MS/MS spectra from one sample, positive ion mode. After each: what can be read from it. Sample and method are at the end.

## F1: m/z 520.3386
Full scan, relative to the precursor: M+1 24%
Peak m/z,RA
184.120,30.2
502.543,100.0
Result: Tentative composition C26H51NO7P+. This scan alone may not settle the call. Much of the strong signal is not assigned to this ion. Retention 83.3 min. Collision energy 35.

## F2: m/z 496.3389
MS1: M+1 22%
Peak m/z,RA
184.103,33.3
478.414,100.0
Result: Tentative composition C24H51NO7P+. This scan alone may not settle the call. Much of the strong signal is not assigned to this ion. Retention 89.2 min. Collision energy 35.

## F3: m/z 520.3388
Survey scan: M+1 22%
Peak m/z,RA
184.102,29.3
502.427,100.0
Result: Tentative composition C26H51NO7P+. This scan alone may not settle the call. Much of the strong signal is not assigned to this ion. Retention 83.3 min. Collision energy 35.

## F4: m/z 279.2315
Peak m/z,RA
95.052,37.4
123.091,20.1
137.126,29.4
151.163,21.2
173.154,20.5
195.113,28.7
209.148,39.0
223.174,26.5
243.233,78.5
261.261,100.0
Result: Tentative composition C18H31O2+. Much of the strong signal is not assigned to this ion. Retention 88.0 min. Collision energy 35.

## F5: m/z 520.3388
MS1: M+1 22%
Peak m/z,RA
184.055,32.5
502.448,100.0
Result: Tentative composition C26H51NO7P+. This scan alone may not settle the call. Much of the strong signal is not assigned to this ion. Retention 83.2 min. Collision energy 35.

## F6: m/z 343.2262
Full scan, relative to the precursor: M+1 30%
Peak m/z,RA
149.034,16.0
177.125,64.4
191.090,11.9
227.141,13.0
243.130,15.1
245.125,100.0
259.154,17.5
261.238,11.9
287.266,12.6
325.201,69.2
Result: Tentative composition C22H31O3+. This scan alone may not settle the call. Much of the strong signal is not assigned to this ion. Retention 84.2 min. Collision energy 35.

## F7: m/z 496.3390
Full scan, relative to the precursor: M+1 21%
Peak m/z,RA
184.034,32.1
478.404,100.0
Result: Tentative composition C24H51NO7P+. This scan alone may not settle the call. Much of the strong signal is not assigned to this ion. Retention 89.1 min. Collision energy 35.

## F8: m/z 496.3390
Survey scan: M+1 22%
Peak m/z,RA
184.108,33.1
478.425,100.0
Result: Tentative composition C24H51NO7P+. This scan alone may not settle the call. Much of the strong signal is not assigned to this ion. Retention 89.2 min. Collision energy 35.

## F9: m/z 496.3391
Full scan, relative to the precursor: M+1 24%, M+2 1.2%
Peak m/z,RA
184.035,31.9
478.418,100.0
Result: Tentative composition C24H51NO7P+. This scan alone may not settle the call. Much of the strong signal is not assigned to this ion. Retention 89.0 min. Collision energy 35.

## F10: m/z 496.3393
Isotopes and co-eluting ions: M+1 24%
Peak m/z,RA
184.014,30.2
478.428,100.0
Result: Tentative composition C24H51NO7P+. This scan alone may not settle the call. Much of the strong signal is not assigned to this ion. Retention 88.9 min. Collision energy 35.

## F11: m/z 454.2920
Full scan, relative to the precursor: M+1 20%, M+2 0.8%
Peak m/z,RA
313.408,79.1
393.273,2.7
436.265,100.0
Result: Tentative composition C21H45NO7P+. This scan alone may not settle the call. Much of the strong signal is not assigned to this ion. Retention 84.0 min. Collision energy 35.

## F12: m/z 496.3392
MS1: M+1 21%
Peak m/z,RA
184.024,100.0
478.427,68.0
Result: Tentative composition C24H51NO7P+. Retention 86.7 min. Collision energy 35.

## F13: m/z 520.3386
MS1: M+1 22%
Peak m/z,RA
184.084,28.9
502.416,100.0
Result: Tentative composition C26H51NO7P+. This scan alone may not settle the call. Much of the strong signal is not assigned to this ion. Retention 83.2 min. Collision energy 35.

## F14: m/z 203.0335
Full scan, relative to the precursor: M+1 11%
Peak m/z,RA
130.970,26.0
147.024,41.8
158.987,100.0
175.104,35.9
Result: Likely inorganic or metal-containing ion. This scan alone may not settle the call. Estimated probability 0.78. Retention 87.0 min. Collision energy 35.

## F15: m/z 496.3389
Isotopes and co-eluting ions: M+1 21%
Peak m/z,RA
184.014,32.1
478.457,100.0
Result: Tentative composition C24H51NO7P+. This scan alone may not settle the call. Much of the strong signal is not assigned to this ion. Retention 89.2 min. Collision energy 35.

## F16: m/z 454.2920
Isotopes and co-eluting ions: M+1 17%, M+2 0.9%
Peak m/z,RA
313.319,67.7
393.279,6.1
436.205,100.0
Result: Tentative composition C21H45NO7P+. This scan alone may not settle the call. Much of the strong signal is not assigned to this ion. Retention 83.8 min. Collision energy 35.

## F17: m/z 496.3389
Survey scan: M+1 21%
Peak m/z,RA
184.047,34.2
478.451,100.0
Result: Tentative composition C24H51NO7P+. This scan alone may not settle the call. Much of the strong signal is not assigned to this ion. Retention 89.2 min. Collision energy 35.

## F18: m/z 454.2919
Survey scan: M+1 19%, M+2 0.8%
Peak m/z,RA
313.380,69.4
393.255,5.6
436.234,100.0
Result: Tentative composition C21H45NO7P+. This scan alone may not settle the call. Much of the strong signal is not assigned to this ion. Retention 83.7 min. Collision energy 35.

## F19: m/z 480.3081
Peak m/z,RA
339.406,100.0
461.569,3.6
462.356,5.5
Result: Tentative composition C23H47NO7P+. Much of the strong signal is not assigned to this ion. The spectrum may be mixed. Retention 84.6 min. Collision energy 35.

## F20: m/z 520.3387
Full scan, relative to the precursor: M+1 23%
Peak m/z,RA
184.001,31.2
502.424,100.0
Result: Tentative composition C26H51NO7P+. Much of the strong signal is not assigned to this ion. Retention 83.3 min. Collision energy 35.

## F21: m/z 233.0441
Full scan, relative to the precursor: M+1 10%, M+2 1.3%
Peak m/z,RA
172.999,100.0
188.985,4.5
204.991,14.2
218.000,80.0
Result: Tentative composition C12H9O5+. This scan alone may not settle the call. Much of the strong signal is not assigned to this ion. Retention 86.0 min. Collision energy 35.

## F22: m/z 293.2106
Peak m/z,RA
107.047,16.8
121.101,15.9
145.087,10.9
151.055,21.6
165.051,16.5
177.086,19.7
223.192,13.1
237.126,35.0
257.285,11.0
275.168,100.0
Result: Formula: undetermined. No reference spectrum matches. Retention 84.9 min. Collision energy 35.

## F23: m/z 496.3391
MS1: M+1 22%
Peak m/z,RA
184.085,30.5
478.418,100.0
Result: Tentative composition C24H51NO7P+. This scan alone may not settle the call. Much of the strong signal is not assigned to this ion. Retention 89.1 min. Collision energy 35.

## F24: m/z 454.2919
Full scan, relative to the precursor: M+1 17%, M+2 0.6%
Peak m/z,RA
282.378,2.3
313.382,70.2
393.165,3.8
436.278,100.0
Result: Tentative composition C21H45NO7P+. This scan alone may not settle the call. Retention 83.8 min. Collision energy 35.

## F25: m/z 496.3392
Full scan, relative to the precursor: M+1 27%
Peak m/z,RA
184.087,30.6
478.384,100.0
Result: Tentative composition C24H51NO7P+. This scan alone may not settle the call. Much of the strong signal is not assigned to this ion. Retention 89.0 min. Collision energy 35.

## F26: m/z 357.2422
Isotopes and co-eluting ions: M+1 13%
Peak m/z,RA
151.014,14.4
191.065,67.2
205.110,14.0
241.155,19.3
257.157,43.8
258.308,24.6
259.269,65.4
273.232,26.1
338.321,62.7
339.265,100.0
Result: Tentative composition C23H33O3+. This scan alone may not settle the call. Much of the strong signal is not assigned to this ion. Retention 87.9 min. Collision energy 35.

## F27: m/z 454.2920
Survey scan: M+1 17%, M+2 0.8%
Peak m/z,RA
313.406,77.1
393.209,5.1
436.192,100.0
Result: Tentative composition C21H45NO7P+. Much of the strong signal is not assigned to this ion. Retention 83.7 min. Collision energy 35.

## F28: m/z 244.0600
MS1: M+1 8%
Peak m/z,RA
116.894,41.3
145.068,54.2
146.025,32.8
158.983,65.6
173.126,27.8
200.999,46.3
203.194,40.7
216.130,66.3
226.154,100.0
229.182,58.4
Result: Tentative composition C13H10NO4+. This ion alone may not settle the call. Much of the strong signal is not assigned to this ion. Retention 87.3 min. Collision energy 35.

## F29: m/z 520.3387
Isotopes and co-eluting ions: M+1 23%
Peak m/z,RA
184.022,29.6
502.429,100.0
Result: Tentative composition C26H51NO7P+. This scan alone may not settle the call. Much of the strong signal is not assigned to this ion. Retention 83.2 min. Collision energy 35.

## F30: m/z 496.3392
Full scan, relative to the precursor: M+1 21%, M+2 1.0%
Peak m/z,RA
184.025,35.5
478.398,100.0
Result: Tentative composition C24H51NO7P+. This scan alone may not settle the call. Much of the strong signal is not assigned to this ion. Retention 89.0 min. Collision energy 35.

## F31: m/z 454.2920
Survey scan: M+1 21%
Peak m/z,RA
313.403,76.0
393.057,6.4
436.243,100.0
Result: Tentative composition C21H45NO7P+. Much of the strong signal is not assigned to this ion. Retention 83.9 min. Collision energy 35.

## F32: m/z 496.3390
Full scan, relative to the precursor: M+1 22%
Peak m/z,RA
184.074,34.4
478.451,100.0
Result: Tentative composition C24H51NO7P+. Much of the strong signal is not assigned to this ion. Retention 89.1 min. Collision energy 35.

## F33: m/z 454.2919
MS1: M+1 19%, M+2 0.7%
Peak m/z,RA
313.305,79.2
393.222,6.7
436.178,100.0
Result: Tentative composition C21H45NO7P+. This scan alone may not settle the call. Much of the strong signal is not assigned to this ion. Retention 83.7 min. Collision energy 35.

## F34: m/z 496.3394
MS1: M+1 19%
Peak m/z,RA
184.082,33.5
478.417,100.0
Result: Tentative composition C24H51NO7P+. Much of the strong signal is not assigned to this ion. Retention 88.9 min. Collision energy 35.

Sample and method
Listed for the study as a whole: Petroselinum crispum, blank sample
Mass spectrometer: LTQ-FT (Thermo Fisher Scientific)
Sample: cultivar: Paramount; treatment: cultivation shelf grown; organism: Petroselinum crispum; tissue: shoot
Study: LC-MS analysis of parsley
